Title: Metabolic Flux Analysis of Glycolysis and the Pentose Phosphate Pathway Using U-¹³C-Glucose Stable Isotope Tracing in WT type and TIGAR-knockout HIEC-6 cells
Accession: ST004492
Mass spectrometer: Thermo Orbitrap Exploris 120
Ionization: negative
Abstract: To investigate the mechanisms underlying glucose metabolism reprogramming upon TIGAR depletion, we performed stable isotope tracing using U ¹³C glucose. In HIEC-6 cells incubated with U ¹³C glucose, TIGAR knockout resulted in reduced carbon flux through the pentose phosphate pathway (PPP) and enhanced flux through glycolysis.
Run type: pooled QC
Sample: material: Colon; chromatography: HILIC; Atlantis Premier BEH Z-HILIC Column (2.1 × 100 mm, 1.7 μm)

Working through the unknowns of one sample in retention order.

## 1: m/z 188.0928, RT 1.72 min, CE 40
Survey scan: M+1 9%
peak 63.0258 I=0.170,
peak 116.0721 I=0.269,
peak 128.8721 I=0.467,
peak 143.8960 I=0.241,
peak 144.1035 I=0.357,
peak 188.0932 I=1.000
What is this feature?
Ion C8H14NO4-, likely [M-H]- of C8H15NO4; structure open.

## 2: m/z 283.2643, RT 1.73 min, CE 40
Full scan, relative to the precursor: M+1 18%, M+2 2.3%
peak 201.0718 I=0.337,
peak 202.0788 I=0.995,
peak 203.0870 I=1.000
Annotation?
Ion formula C18H35O2-; adduct and structure open. Some main peaks are unassigned, so the spectrum may be mixed.

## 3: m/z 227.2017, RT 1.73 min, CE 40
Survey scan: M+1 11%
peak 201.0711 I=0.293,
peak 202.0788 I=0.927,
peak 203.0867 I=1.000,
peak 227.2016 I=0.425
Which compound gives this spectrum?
Ion formula C14H27O2-; adduct and structure open. Some main peaks are unassigned, so the spectrum may be mixed.

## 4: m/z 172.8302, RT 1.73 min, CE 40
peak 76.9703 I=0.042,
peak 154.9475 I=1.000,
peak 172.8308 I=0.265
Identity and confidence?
Reads as inorganic or metal-containing ion. A better scan would help confirm this. Estimated probability 0.78. The spectrum may be mixed.

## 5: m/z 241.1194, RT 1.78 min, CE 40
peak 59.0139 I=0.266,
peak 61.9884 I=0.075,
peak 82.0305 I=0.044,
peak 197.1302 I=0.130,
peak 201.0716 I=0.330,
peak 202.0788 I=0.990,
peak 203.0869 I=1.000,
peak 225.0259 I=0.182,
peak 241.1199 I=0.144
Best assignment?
No confident formula. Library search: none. The spectrum may be mixed.

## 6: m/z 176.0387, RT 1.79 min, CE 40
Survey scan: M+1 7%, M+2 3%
peak 59.0139 I=0.420 C2H3O2- acetate or sugar cross-ring ion,
peak 84.0457 I=0.581 C4H6NO- (C2H4O2S lost),
peak 98.0250 I=1.000 C4H4NO2- (C2H6OS lost),
peak 128.0358 I=0.770 C5H6NO3- (CH4S lost),
peak 176.0392 I=0.618 precursor
What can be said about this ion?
Likely N-formyl-l-methionine, CSCCC(NC=O)C(=O)O (C6H11NO3S, [M-H]-). Class: Carboxylic acids and derivatives. Estimated probability 0.73.
Structure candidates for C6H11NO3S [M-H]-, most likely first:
- 0.73 N-formyl-l-methionine, CSCCC(NC=O)C(=O)O
- 0.27 none of these

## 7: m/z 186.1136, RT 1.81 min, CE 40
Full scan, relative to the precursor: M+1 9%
peak 97.0660 I=0.140 C6H9O- (C3H7NO2 lost),
peak 125.0975 I=0.735 C8H13O- (CH3NO2 lost),
peak 156.1023 I=0.072 C8H14NO2- (CH2O lost),
peak 186.1136 I=1.000 precursor
What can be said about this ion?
Ion C9H16NO3-, likely [M-H]- of C9H17NO3; structure open. Estimated probability 0.90.

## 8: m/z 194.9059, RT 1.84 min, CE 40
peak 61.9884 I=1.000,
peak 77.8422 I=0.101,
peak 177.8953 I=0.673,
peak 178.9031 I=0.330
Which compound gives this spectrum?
Reads as inorganic or metal-containing ion. Estimated probability 0.80.
